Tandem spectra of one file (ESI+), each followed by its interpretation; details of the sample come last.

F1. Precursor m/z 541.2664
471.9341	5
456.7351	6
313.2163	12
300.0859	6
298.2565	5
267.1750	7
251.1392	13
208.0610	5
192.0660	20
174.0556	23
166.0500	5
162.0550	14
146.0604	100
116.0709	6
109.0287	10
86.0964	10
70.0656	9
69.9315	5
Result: Fragments with one fitting formula: 116.0709 C5H10NO2+, 109.0287 C6H5O2+, 86.0964 C5H12N+, 70.0656 C4H8N+. Retention time: 184 s.

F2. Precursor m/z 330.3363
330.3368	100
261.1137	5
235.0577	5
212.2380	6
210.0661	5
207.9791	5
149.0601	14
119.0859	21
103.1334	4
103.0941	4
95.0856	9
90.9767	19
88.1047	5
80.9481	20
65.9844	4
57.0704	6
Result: Tentative composition C20H44NO2+. This scan alone may not settle the call. Retention time: 306 s.

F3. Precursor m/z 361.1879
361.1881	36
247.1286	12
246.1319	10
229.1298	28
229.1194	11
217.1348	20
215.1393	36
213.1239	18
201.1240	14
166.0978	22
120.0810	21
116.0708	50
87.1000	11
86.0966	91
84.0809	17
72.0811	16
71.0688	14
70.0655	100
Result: Fragments with one fitting formula: 120.0810 C8H10N+, 116.0708 C5H10NO2+, 86.0966 C5H12N+, 84.0809 C5H10N+, 72.0811 C4H10N+, 70.0655 C4H8N+. Often a marker: 120.0810 (phenylalanine immonium), 86.0966 (leucine or isoleucine immonium), 84.0809 (lysine or pipecolate immonium); isomers are possible. Ranked ion formulas (unconfirmed): C18H25N4O4+ (score 0.37, explains 86%). Retention time: 152 s.

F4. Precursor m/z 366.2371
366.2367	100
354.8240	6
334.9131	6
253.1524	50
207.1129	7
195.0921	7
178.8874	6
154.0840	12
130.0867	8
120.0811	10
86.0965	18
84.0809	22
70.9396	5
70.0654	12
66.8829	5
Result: Ion C17H33N3NaO4+, likely [M+Na]+ of C17H33N3O4; structure open. This scan alone may not settle the call. Confidence 0.92. Retention time: 159 s.
Annotated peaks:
m/z 366.2367 C17H33N3NaO4+ (precursor)
m/z 253.1524 C11H22N2NaO3+
m/z 154.0840 C6H13NNaO2+
m/z 130.0867 C6H12NO2+
m/z 120.0811 C8H10N+
m/z 86.0965 C5H12N+
m/z 84.0809 C5H10N+
m/z 70.0654 C4H8N+

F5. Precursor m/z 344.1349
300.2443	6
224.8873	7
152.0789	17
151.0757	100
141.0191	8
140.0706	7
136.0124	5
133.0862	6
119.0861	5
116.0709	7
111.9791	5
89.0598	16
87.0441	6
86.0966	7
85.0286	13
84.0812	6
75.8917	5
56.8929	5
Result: Fragments with one fitting formula: 141.0191 C6H5O4+, 133.0862 C6H13O3+, 119.0861 C9H11+, 116.0709 C5H10NO2+, 89.0598 C4H9O2+, 87.0441 C4H7O2+, 86.0966 C5H12N+, 85.0286 C4H5O2+, 84.0812 C5H10N+. Often a marker: 89.0598 (polyethylene glycol unit); isomers are possible. Ranked ion formulas (unconfirmed): C15H22NO8+ (score 0.44, explains 70%). Retention time: 175 s.

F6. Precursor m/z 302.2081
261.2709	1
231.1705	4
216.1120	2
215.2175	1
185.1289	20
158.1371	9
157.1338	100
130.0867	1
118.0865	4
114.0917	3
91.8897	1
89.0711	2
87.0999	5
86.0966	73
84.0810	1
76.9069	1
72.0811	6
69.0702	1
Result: Tentatively Ala-Ile-Val, CCC(C)C(NC(=O)C(C)N)C(=O)NC(C(=O)O)C(C)C or a related isomer (C14H27N3O4, [M+H]+). Confidence 0.58. Retention time: 119 s.
Candidates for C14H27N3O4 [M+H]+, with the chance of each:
0.58 Ala-Ile-Val, CCC(C)C(NC(=O)C(C)N)C(=O)NC(C(=O)O)C(C)C
0.06 Ala-Leu-Val, CC(C)CC(NC(=O)C(C)N)C(=O)NC(C(=O)O)C(C)C
0.36 something else
Annotated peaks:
m/z 185.1289 C9H17N2O2+
m/z 157.1338 C8H17N2O+
m/z 86.0966 C5H12N+
m/z 72.0811 C4H10N+

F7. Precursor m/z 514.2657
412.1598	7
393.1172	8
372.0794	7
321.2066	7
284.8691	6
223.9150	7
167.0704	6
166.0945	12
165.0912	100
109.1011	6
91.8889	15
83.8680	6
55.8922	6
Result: Fragments with one fitting formula: 109.1011 C8H13+. Ranked ion formulas (unconfirmed): C25H40NO10+ (score 0.32, explains 47%). Retention time: 232 s.

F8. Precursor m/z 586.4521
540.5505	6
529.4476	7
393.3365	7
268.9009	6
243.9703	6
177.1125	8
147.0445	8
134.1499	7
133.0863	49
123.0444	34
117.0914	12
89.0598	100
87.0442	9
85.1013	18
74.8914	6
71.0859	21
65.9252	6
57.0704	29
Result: Tentatively CCCCCCCCCCCOCCOCCOCCOCCOCCOCCOCCOCCOCCO or a related isomer (C29H60O10, [M+NH4]+). Class: Organooxygen compounds. Confidence 0.50. Retention time: 338 s.
Candidates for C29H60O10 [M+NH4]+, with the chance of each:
0.50 CCCCCCCCCCCOCCOCCOCCOCCOCCOCCOCCOCCOCCO
0.50 something else
Annotated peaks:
m/z 177.1125 C8H17O4+
m/z 147.0445 C9H7O2+
m/z 133.0863 C6H13O3+
m/z 123.0444 C7H7O2+
m/z 117.0914 C6H13O2+
m/z 89.0598 C4H9O2+
m/z 87.0442 C4H7O2+
m/z 85.1013 C6H13+
m/z 71.0859 C5H11+
m/z 57.0704 C4H9+

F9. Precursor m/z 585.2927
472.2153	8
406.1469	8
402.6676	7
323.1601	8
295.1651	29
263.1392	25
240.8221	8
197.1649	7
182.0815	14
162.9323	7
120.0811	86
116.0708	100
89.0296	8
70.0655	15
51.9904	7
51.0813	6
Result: Ion C30H41N4O8+, likely [M+H]+ of C30H40N4O8; structure open. Confidence 0.86. Retention time: 223 s.
Annotated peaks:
m/z 472.2153 C29H30NO5+
m/z 323.1601 C16H23N2O5+
m/z 295.1651 C15H23N2O4+
m/z 263.1392 C14H19N2O3+
m/z 197.1649 C11H21N2O+
m/z 182.0815 C9H12NO3+
m/z 120.0811 C8H10N+
m/z 116.0708 C5H10NO2+
m/z 70.0655 C4H8N+

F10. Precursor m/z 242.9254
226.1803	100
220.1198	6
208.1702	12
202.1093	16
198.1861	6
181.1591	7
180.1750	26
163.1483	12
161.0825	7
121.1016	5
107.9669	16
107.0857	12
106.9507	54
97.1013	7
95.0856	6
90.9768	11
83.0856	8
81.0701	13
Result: No confident match or formula. Retention time: 494 s.

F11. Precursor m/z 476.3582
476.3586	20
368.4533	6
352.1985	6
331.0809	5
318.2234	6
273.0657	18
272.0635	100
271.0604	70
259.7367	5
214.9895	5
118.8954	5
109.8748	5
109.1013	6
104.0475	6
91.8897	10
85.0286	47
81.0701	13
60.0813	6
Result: Fragments with one fitting formula: 109.1013 C8H13+, 85.0286 C4H5O2+, 81.0701 C6H9+, 60.0813 C3H10N+. Often a marker: 85.0286 (the acylcarnitine marker); isomers are possible. Retention time: 201 s.

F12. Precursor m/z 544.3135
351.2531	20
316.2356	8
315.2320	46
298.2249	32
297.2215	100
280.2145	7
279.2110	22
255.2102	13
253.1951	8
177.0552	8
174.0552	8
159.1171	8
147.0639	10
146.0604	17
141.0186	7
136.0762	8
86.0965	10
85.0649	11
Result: Fragments with one fitting formula: 159.1171 C12H15+, 136.0762 C8H10NO+, 86.0965 C5H12N+. Retention time: 180 s.

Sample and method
Organism: Mus musculus
Instrument: Q Exactive
Preparation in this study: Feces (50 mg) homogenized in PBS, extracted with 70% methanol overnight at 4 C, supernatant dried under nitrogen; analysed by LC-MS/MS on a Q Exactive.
This injection: material: feces; treatment: mono-colonized with Clostridium sordelli
Dataset: Mono-Colonized GF Reporter Mice
Repository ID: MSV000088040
